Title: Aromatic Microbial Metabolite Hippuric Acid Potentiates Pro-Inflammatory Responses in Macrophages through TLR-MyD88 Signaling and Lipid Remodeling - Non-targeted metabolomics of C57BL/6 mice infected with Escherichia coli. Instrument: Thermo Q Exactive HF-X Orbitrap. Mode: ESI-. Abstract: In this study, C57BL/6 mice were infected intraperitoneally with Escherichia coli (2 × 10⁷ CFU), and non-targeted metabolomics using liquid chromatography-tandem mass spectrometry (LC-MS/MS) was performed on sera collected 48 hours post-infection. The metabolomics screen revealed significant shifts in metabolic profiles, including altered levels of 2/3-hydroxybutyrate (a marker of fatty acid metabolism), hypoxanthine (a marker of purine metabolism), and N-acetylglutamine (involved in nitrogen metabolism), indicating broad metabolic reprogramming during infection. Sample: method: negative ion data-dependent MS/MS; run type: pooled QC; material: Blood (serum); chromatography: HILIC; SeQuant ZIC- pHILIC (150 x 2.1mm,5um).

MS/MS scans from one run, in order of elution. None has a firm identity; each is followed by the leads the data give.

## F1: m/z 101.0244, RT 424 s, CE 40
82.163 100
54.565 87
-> The ion is C4H5O3-. May be an in-source fragment. The spectrum may be mixed.

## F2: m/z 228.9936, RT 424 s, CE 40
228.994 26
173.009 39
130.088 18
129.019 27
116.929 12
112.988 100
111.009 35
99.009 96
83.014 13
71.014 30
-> Tentative composition C6H8ClO7-. The selected precursor is its M+2 isotope peak. (p = 0.76)

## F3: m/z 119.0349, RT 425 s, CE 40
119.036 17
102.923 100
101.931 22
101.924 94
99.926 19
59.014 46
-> Reads as inorganic or metal-containing ion. (p = 0.80) The spectrum may be mixed.
